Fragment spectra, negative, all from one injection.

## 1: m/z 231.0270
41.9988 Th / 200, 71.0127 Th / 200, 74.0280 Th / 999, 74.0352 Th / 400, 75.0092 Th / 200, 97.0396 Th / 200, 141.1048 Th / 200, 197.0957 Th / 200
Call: Fragments with one fitting formula: 75.0092 C2H3O3-, 71.0127 C3H3O2-. RT = 2.9 min

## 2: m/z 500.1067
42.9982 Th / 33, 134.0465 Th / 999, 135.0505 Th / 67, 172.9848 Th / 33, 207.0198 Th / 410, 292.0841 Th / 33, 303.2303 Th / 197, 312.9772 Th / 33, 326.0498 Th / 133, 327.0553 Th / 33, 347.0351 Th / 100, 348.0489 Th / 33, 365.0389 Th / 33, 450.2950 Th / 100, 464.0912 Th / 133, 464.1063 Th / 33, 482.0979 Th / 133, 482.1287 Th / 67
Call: Mass differences fit H2O to 482.0979. Candidate ion formulas, none certain: C24H20F2N3O5S-, score 0.25. RT = 2.9 min

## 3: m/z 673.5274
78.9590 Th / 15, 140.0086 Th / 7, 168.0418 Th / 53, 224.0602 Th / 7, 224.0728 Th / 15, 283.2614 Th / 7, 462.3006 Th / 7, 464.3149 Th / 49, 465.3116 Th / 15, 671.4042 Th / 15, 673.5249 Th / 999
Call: Tentative composition C37H74N2O6P-. Estimated probability 0.64. RT = 2.9 min.
Assigned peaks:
673.5249 C37H74N2O6P- (precursor)
465.3116 C22H46N2O6P-
464.3149 C23H47NO6P-
462.3006 C23H45NO6P-
168.0418 C4H11NO4P-
78.9590 O3P-

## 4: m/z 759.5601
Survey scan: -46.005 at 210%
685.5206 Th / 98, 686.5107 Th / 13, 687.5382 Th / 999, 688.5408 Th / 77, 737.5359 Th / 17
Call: Tentative composition C41H80N2O8P-. This scan alone may not settle the call. Estimated probability 0.70. RT = 2.9 min.
Assigned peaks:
685.5206 C39H74O7P- loss of C2H6N2O

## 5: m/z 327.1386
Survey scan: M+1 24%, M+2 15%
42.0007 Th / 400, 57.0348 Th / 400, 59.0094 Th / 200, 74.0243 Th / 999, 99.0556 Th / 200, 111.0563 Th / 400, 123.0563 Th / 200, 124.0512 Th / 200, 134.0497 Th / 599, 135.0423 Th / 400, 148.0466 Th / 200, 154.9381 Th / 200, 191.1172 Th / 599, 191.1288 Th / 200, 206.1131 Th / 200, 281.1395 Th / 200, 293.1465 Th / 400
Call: Fragments with one fitting formula: 111.0563 C5H7N2O-, 74.0243 C2H4NO2-, 57.0348 C3H5O-. Commonly read as 74.0243 (glycinate), though other structures fit. RT = 2.9 min

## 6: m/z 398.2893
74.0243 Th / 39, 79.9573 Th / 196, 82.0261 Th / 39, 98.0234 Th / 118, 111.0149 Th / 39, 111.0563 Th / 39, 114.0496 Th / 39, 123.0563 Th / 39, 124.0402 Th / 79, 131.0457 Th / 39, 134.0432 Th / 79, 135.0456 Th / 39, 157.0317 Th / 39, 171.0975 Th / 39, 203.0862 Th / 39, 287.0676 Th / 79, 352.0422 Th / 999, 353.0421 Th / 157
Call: Tentative composition C22H40NO5-. This scan alone may not settle the call. Much of the strong signal is not assigned to this ion. RT = 2.9 min

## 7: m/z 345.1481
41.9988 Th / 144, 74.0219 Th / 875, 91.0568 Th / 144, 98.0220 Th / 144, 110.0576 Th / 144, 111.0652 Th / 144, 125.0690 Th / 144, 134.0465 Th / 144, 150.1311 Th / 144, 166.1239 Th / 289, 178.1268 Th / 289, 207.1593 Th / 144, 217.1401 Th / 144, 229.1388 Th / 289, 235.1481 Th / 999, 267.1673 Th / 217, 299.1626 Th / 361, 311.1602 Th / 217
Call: Mass differences fit H2S to 311.1602. RT = 2.9 min

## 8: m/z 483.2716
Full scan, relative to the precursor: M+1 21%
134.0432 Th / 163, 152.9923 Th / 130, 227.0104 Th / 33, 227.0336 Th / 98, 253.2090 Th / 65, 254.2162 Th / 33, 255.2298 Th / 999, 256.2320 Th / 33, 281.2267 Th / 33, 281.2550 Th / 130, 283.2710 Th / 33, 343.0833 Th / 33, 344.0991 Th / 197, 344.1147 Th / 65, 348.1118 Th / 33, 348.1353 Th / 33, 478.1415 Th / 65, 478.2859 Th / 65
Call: The ion is C22H44O9P-. Much of the strong signal is not assigned to this ion. RT = 2.9 min

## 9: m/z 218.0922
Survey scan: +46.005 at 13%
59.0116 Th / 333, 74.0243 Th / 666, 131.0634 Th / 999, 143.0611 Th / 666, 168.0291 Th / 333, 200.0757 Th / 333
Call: Tentative composition C11H12N3O2-. This scan alone may not settle the call. Much of the strong signal is not assigned to this ion. RT = 3.0 min

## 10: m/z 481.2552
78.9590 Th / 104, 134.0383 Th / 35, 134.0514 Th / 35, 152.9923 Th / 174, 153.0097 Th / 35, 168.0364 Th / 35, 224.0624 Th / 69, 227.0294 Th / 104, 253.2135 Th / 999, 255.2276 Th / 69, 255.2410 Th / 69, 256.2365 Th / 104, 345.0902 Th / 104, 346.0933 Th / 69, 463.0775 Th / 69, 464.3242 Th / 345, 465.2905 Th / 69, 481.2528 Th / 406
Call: Tentative composition C22H42O9P-. Much of the strong signal is not assigned to this ion. RT = 3.0 min

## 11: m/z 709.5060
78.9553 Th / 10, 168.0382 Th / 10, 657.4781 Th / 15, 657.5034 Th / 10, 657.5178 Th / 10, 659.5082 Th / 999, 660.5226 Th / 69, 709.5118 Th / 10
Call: Tentative composition C37H75ClN2O6P-. Another ion of the same compound would help confirm this. RT = 3.0 min

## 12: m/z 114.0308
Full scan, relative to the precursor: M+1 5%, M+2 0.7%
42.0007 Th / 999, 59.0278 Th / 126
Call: The ion is C3H4N3O2-. This scan alone may not settle the call. Much of the strong signal is not assigned to this ion. RT = 3.0 min

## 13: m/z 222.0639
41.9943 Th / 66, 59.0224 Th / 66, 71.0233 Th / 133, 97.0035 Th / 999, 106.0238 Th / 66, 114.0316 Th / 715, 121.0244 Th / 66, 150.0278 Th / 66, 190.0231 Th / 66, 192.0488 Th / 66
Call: The ion is C8H8N5O3-. This scan alone may not settle the call. Estimated probability 0.95. RT = 3.0 min.
Assigned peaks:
114.0316 C3H4N3O2-
97.0035 C3HN2O2-

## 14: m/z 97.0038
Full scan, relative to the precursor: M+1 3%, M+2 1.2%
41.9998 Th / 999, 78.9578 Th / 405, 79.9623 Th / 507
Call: Likely inorganic or metal-containing ion. Estimated probability 0.80. RT = 3.0 min

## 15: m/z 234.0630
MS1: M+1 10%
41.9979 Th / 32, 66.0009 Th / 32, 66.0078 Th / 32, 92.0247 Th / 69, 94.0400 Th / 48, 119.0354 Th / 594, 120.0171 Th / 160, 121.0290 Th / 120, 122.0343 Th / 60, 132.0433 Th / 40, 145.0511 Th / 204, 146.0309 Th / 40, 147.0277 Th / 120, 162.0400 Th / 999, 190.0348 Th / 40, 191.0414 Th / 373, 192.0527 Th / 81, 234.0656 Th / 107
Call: Likely formula C9H9N5O3 ([M-H]-, ion C9H8N5O3-). Much of the strong signal is not assigned to this ion. RT = 3.0 min

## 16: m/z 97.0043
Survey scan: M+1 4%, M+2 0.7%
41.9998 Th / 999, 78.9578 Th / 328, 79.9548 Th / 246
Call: Likely inorganic or metal-containing ion. Estimated probability 0.80. RT = 3.0 min

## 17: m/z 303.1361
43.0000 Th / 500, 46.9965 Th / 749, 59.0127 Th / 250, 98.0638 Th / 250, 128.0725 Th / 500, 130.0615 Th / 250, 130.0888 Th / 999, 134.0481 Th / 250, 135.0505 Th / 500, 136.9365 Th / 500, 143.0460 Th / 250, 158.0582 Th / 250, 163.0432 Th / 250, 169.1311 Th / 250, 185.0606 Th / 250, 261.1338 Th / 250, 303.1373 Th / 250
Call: Likely formula C13H24N2O4S ([M-H]-, ion C13H23N2O4S-). Likely class: Carboxylic acids and derivatives. This scan alone may not settle the call. Estimated probability 0.85. The spectrum may be mixed. RT = 3.0 min.
Assigned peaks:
303.1373 C13H23N2O4S- (precursor)
185.0606 C4H13N2O4S-
163.0432 C6H11O3S-
143.0460 C5H7N2O3-
130.0888 C6H12NO2-
128.0725 C6H10NO2-
59.0127 C2H3O2-
46.9965 CH3S-
Structure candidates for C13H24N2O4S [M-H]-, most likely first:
12% N-acetyl-methionyl-isoleucine, CCC(C)C(NC(=O)C(CCSC)NC(C)=O)C(=O)O
9% N-acetyl-methionyl-leucine, CSCCC(NC(C)=O)C(=O)NC(CC(C)C)C(=O)O
79% none of these

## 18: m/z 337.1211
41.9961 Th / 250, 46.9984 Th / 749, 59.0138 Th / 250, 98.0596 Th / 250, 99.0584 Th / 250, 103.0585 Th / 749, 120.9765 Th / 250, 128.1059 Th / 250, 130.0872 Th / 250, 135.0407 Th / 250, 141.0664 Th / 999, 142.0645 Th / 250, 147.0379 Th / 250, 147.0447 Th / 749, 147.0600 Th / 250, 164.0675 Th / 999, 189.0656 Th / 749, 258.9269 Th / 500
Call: Tentative composition C19H17N2O4-. This scan alone may not settle the call. Much of the strong signal is not assigned to this ion. RT = 3.0 min

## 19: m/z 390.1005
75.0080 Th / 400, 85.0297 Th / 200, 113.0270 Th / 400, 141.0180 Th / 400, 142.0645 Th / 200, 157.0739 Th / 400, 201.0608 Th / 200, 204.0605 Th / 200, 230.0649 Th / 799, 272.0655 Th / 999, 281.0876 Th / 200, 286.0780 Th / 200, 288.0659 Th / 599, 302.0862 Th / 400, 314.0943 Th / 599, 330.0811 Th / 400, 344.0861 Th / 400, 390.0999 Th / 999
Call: Mass differences fit C2H4O2 to 330.0811. Fragments with one fitting formula: 85.0297 C4H5O2-, 75.0080 C2H3O3-. RT = 3.0 min

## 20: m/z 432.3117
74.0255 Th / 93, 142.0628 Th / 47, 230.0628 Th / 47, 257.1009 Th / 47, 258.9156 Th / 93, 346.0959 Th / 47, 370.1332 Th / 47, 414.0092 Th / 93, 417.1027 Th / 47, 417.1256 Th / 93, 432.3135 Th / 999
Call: [M-H]- of C26H43NO4; a weak lead is Glycolithocholic acid, CC(CCC(=O)NCC(=O)O)C1CCC2C3CCC4CC(O)CCC4(C)C3CCC12C or something close to it. RT = 3.0 min

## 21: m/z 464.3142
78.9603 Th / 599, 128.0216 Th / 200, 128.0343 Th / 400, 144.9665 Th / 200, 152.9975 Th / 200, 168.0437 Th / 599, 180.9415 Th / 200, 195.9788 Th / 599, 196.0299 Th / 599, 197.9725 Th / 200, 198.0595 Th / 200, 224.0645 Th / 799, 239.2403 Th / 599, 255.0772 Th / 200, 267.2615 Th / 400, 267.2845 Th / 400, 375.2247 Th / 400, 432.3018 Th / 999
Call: Tentative composition C23H47NO6P-. RT = 3.0 min

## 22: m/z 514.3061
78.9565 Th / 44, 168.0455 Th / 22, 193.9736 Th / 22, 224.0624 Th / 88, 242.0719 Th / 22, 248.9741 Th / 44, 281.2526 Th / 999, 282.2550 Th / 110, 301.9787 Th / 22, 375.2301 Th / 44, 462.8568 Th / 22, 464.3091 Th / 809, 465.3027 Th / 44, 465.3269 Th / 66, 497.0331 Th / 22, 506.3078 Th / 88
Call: Tentative composition C24H50ClNO6P-. This scan alone may not settle the call. Much of the strong signal is not assigned to this ion. RT = 3.0 min

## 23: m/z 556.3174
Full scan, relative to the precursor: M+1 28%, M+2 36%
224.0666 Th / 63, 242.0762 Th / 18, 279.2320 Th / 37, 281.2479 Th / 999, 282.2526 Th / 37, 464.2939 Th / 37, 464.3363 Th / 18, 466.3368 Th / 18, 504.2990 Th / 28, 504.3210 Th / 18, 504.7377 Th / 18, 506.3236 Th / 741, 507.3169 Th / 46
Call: Tentatively the lipid LPC 18:1 (C26H52NO7P, [M+Cl]-). Estimated probability 0.56. RT = 3.0 min.
Assigned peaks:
281.2479 C18H33O2-

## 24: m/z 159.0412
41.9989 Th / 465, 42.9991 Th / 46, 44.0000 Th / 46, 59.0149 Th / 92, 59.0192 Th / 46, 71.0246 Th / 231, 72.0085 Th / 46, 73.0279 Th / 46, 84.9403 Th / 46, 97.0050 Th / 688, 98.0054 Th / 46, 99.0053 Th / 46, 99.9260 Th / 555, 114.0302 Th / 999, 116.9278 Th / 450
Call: Likely formula C5H8N2O4 ([M-H]-, ion C5H7N2O4-). Much of the strong signal is not assigned to this ion. The spectrum may be mixed. RT = 3.0 min

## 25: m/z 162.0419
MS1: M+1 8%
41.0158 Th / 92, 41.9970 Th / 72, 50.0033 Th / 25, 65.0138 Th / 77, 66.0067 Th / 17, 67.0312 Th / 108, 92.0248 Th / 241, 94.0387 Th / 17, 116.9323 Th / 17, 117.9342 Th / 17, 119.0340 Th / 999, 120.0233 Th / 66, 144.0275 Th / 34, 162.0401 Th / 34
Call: Tentative composition C6H4N5O-. Another ion of the same compound would help confirm this. Much of the strong signal is not assigned to this ion. RT = 3.0 min

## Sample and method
Organism: Homo sapiens
Mass spectrometer: ABI Sciex 6600 TripleTOF
Strain: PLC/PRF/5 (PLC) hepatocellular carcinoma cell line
Material: Cultured cells
Genotype: circLARP2 knockout
Sample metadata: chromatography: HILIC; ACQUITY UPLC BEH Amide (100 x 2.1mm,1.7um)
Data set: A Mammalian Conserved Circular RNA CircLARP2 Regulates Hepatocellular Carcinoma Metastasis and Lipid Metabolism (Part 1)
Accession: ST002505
